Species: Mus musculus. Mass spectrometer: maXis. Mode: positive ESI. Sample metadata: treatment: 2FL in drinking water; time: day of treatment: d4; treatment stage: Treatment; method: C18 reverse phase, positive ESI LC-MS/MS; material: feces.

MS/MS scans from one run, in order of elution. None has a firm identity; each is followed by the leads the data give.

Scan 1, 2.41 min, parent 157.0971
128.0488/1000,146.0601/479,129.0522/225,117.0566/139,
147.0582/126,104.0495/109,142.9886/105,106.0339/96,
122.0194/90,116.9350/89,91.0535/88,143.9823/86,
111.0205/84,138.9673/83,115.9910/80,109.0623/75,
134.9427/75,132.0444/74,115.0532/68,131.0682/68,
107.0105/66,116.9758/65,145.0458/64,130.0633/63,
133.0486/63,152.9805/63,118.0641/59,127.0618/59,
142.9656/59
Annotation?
Tentative composition C7H13N2O2+. Much of the strong signal is not assigned to this ion.

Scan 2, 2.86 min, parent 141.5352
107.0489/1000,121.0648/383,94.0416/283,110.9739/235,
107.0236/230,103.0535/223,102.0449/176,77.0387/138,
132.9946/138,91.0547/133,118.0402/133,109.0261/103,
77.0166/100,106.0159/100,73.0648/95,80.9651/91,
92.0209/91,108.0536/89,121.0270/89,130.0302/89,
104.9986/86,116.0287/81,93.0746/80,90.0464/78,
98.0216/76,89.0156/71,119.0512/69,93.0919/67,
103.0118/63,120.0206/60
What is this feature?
Unassigned.

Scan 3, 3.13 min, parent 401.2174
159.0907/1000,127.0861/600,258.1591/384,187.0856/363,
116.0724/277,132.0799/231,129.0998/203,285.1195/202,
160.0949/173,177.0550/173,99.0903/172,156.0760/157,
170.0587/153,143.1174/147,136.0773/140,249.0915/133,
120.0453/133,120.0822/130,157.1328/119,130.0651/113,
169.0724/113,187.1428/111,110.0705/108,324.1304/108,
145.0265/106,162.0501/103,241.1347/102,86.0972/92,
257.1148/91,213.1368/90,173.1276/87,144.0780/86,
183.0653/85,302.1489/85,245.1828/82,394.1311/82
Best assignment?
[M+H]+ of C21H28N4O4; a weak lead is CC(C)C(NC(=O)C(N)Cc1c[nH]c2ccccc12)C(=O)N1CCCC1C(=O)O or something close to it. Likely class: Carboxylic acids and derivatives. A better scan would help confirm this.
Possible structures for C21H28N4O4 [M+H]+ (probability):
  CC(C)C(NC(=O)C(N)Cc1c[nH]c2ccccc12)C(=O)N1CCCC1C(=O)O (0.68)
  none of these (0.32)
Peaks:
  86.0972: C5H12N+
  99.0903: C5H11N2+
  110.0705: C5H8N3+
  120.0453: C7H6NO+
  127.0861: C6H11N2O+
  130.0651: C9H8N+
  132.0799: C9H10N+
  143.1174: C7H15N2O+
  156.0760: C6H10N3O2+
  157.1328: C8H17N2O+
  159.0907: C10H11N2+
  162.0501: C4H8N3O4+
  169.0724: C6H9N4O2+
  173.1276: C8H17N2O2+
  177.0550: C10H9O3+
  187.0856: C11H11N2O+
  187.1428: C9H19N2O2+
  213.1368: C14H17N2+ loss of C7H12N2O4
  241.1347: C15H17N2O+ loss of C6H12N2O3
  258.1591: C15H20N3O+ loss of C6H9NO3
  302.1489: C16H20N3O3+ loss of C5H9NO

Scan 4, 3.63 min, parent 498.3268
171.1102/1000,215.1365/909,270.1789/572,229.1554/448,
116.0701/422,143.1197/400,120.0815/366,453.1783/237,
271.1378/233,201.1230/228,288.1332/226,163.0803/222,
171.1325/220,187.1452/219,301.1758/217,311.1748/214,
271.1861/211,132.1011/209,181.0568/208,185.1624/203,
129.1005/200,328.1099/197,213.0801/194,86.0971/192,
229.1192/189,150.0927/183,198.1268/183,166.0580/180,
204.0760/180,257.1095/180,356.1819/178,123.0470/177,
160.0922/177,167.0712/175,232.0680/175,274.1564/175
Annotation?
By mass alone: 120.0815 C8H10N+, 116.0701 C5H10NO2+, 86.0971 C5H12N+.

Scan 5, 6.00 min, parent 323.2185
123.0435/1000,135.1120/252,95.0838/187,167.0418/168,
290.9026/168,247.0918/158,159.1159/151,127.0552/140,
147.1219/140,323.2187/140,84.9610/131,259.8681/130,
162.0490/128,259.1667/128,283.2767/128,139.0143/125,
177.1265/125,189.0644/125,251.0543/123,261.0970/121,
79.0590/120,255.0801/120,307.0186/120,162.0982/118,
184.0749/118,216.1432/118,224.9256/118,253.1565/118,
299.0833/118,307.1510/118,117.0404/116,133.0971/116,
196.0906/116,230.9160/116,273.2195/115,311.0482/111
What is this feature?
Tentative composition C19H31O4+. A better scan would help confirm this. Much of the strong signal is not assigned to this ion.

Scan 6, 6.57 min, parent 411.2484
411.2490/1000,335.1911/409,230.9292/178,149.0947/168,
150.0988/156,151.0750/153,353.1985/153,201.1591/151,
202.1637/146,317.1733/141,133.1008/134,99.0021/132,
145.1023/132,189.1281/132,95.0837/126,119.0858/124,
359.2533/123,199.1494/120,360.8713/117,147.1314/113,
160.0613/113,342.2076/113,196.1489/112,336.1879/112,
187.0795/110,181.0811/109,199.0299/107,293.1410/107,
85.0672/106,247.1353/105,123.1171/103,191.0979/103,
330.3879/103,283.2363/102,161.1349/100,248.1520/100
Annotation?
By mass alone: 145.1023 C11H13+, 133.1008 C10H13+, 123.1171 C9H15+, 119.0858 C9H11+.
